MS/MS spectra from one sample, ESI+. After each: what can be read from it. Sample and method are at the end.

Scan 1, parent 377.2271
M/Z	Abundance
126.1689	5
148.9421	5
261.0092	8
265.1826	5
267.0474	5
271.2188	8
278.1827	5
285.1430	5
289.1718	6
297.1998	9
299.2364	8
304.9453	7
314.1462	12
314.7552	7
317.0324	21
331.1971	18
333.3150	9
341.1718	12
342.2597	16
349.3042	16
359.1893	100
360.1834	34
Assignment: Best ion formula, uncertain: C20H34NaO5+. This scan alone may not settle the call. Much of the strong signal is not assigned to this ion. RT = 89 s

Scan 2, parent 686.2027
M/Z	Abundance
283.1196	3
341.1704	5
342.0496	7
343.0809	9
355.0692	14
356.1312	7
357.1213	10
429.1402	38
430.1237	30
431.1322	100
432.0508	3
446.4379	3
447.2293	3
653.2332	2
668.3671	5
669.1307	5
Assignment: Likely siloxane background ion. This scan alone may not settle the call. (p = 0.93). RT = 24 s

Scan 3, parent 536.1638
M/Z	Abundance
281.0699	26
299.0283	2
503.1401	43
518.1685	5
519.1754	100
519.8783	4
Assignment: Likely siloxane background ion. This scan alone may not settle the call. (p = 0.93). RT = 3 s

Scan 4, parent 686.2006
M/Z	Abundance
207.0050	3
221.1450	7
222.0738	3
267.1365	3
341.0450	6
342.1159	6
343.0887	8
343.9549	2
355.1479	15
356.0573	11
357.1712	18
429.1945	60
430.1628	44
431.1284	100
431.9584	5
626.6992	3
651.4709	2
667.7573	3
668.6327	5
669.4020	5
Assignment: Likely siloxane background ion. This scan alone may not settle the call. (p = 0.93). RT = 91 s

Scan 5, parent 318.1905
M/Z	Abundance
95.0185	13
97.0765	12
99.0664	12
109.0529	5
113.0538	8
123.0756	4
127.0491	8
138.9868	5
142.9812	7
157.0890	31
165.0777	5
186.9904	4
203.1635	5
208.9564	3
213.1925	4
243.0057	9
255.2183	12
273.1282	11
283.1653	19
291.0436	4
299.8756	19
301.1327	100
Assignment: Composition C15H28NO6+; not identified further. This scan alone may not settle the call. Much of the strong signal is not assigned to this ion. RT = 17 s

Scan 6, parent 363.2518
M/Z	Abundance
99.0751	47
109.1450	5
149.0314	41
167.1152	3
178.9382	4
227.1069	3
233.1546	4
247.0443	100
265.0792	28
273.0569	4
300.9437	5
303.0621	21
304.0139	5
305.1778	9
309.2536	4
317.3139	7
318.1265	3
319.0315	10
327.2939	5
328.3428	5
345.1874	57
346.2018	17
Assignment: Best ion formula, uncertain: C22H35O4+. This scan alone may not settle the call. Much of the strong signal is not assigned to this ion. RT = 33 s

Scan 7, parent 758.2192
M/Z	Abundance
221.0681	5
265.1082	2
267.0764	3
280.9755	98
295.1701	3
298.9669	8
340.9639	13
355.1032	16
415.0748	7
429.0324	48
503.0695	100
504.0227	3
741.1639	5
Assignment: Likely siloxane background ion. This scan alone may not settle the call. (p = 0.93). RT = 77 s

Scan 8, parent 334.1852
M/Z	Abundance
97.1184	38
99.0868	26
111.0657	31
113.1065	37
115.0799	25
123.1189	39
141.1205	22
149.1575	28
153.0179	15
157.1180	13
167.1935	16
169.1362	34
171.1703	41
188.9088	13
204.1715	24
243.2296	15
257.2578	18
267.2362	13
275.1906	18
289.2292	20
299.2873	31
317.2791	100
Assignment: Fragments with one fitting formula: 113.1065 C6H13N2+, 111.0657 C4H7N4+. Formula: undetermined. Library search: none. RT = 76 s

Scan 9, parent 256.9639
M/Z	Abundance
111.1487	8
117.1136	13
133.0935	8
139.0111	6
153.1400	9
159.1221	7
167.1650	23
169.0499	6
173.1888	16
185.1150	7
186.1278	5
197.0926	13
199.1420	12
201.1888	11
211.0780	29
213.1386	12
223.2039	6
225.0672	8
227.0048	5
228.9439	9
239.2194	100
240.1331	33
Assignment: Likely inorganic or metal-containing ion. This scan alone may not settle the call. (p = 0.78). RT = 14 s

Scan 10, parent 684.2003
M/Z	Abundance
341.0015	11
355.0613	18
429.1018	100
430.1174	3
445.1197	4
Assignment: Likely siloxane background ion. This scan alone may not settle the call. (p = 0.93). RT = 7 s

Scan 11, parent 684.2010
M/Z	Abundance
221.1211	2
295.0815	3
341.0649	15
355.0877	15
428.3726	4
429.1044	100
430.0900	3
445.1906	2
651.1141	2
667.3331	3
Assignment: Likely siloxane background ion. This scan alone may not settle the call. (p = 0.93). RT = 70 s

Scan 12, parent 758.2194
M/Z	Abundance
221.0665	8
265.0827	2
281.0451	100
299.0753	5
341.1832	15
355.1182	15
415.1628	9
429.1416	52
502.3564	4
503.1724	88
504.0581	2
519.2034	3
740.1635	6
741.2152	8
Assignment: Likely siloxane background ion. This scan alone may not settle the call. (p = 0.93). RT = 13 s

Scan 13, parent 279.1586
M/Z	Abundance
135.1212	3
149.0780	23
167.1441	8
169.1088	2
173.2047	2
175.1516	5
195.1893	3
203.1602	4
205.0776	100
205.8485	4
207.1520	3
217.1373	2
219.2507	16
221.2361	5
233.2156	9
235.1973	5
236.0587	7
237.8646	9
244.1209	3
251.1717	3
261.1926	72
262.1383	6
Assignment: Composition C16H23O4+; not identified further. This scan alone may not settle the call. Much of the strong signal is not assigned to this ion. RT = 95 s

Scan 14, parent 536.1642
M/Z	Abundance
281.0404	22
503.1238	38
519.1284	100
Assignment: Likely siloxane background ion. This scan alone may not settle the call. (p = 0.93). RT = 67 s

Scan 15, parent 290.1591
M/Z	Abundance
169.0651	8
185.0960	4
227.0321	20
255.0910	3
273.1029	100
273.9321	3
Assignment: Composition C13H24NO6+; not identified further. This scan alone may not settle the call. Much of the strong signal is not assigned to this ion. RT = 37 s

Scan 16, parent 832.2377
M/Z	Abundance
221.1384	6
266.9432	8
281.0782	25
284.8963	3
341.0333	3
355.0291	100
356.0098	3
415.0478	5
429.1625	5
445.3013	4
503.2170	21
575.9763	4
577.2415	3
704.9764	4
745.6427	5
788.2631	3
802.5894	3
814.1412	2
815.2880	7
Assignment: Likely siloxane background ion. This scan alone may not settle the call. (p = 0.93). RT = 57 s

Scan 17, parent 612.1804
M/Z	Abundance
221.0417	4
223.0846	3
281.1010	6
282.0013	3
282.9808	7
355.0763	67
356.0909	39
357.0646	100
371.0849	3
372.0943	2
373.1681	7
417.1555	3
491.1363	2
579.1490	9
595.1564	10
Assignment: Likely siloxane background ion. This scan alone may not settle the call. (p = 0.93). RT = 9 s

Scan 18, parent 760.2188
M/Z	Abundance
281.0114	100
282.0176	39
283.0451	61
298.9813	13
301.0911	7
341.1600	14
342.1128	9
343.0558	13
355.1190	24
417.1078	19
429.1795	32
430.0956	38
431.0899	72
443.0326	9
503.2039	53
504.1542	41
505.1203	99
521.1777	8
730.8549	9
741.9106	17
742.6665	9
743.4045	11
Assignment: Likely siloxane background ion. This scan alone may not settle the call. (p = 0.93). RT = 39 s

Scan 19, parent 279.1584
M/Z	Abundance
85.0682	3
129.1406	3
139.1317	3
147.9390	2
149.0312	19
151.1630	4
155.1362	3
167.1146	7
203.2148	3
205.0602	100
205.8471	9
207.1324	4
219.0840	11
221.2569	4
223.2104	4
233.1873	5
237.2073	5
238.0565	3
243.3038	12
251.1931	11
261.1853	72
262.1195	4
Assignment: Composition C16H23O4+; not identified further. This scan alone may not settle the call. Much of the strong signal is not assigned to this ion. RT = 31 s

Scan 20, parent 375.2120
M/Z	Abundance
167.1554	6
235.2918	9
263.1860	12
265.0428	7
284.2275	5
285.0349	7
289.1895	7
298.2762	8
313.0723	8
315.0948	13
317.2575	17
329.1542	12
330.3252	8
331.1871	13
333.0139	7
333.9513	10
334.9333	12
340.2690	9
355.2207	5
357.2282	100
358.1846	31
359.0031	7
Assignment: Best ion formula, uncertain: C20H32NaO5+. This scan alone may not settle the call. Much of the strong signal is not assigned to this ion. RT = 85 s

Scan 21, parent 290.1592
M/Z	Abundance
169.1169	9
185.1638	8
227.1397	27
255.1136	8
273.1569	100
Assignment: Composition C13H24NO6+; not identified further. This scan alone may not settle the call. (p = 0.97). RT = 99 s

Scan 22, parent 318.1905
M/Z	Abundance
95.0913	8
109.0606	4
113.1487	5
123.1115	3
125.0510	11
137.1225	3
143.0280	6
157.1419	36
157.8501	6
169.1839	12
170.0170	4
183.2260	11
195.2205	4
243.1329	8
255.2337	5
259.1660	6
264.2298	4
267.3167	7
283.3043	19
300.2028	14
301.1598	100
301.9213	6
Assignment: Composition C15H28NO6+; not identified further. This scan alone may not settle the call. RT = 78 s

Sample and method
Sample origin: Homo sapiens
Acquired on: LTQ Orbitrap Velos
Preparation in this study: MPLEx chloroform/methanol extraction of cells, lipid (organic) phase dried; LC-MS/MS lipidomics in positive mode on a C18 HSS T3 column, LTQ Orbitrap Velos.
Run details: material: primary lung fibroblasts; method: lipidomics LC-MS/MS, HSST3 column, positive mode; treatment: mock infection (control); time: 24 h
Data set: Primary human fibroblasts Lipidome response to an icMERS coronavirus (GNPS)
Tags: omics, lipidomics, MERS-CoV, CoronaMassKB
